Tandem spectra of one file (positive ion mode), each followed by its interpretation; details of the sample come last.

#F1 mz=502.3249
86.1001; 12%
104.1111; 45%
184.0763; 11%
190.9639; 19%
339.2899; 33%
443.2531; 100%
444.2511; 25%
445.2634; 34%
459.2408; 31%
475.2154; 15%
A weak lead: LPC O-16:1, C24H50NO6P, [M+Na]+. Observed at 415 s.

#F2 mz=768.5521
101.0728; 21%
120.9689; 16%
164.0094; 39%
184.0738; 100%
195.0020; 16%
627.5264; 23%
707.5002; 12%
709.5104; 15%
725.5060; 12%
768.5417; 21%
Best ion formula, uncertain: C43H79NO8P+. Class: Glycerophospholipids. Observed at 781 s.
Peaks:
- 120.9689 = C2H2O4P+
- 707.5002 = C41H72O7P+

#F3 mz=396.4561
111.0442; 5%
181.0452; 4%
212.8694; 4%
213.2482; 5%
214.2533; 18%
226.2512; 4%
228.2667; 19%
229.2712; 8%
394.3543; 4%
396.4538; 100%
Not annotated. Observed at 685 s.

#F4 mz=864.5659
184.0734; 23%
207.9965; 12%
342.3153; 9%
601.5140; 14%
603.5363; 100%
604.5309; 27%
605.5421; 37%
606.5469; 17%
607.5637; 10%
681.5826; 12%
A weak lead: PI 36:2, C45H83O13P, [M+H]+. What was isolated is the M+1 isotope of that ion. Observed at 523 s.

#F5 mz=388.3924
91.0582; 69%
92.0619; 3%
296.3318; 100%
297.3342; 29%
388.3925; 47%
Likely N-Benzyldimethylstearyl ammonium, CCCCCCCCCCCCCCCCCC[N+](C)(C)Cc1ccccc1 or a close isomer (C27H50N, [M]+). This scan alone may not settle the call. Observed at 592 s.
Peaks:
- 296.3318 = C20H42N+
- 388.3925 = C27H50N+ precursor
Chance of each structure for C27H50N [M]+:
- N-Benzyldimethylstearyl ammonium, CCCCCCCCCCCCCCCCCC[N+](C)(C)Cc1ccccc1 (77%)
- none of these (23%)

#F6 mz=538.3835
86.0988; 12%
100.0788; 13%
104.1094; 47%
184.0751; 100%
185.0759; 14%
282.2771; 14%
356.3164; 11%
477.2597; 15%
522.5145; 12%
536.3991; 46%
C27H57NO7P+; most likely C27H56NO7P as [M+H]+. No structure assigned. Some main peaks are unassigned, so the spectrum may be mixed. Observed at 459 s.

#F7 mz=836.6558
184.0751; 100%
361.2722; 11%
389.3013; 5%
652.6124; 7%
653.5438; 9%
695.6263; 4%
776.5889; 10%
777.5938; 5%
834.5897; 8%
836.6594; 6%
Best ion formula, uncertain: C49H91NO7P+. Observed at 569 s.

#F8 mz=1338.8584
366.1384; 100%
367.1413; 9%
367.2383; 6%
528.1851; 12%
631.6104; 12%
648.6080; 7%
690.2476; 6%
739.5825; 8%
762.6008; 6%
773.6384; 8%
C68H125N2O23+; most likely C68H124N2O23 as [M+H]+. No structure assigned. What was isolated is the M+1 isotope of that ion. Observed at 494 s.

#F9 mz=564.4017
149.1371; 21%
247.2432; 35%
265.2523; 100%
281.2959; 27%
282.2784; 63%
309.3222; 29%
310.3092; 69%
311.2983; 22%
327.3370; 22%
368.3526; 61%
Unassigned. Observed at 541 s.

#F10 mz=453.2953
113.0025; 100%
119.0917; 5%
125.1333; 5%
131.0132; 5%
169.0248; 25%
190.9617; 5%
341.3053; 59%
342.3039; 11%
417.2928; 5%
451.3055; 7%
Small ions: 169.0248 C6H5N2O4+, 125.1333 C9H17+. Observed at 498 s.

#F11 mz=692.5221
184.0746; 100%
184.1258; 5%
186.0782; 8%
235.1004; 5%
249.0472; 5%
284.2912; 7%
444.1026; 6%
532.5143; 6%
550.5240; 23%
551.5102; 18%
Best ion formula, uncertain: C37H75NO8P+. Observed at 554 s.
Peaks:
- 532.5143 = C35H66NO2+
- 550.5240 = C35H68NO3+
- 551.5102 = C35H67O4+

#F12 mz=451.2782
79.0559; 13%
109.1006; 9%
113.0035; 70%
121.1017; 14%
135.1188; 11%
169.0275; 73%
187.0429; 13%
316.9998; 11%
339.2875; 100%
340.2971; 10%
Small ions: 135.1188 C10H15+, 121.1017 C9H13+, 79.0559 C6H7+. Observed at 453 s.

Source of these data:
Source: Homo sapiens
Acquired on: maXis
Method: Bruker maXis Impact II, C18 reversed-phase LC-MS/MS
Extract: ethyl acetate and methanol
Clinical group: cystic fibrosis
Material: sputum
Project: Longitudinal CF Sputum Samples
Keywords: Cystic Fibrosis
MassIVE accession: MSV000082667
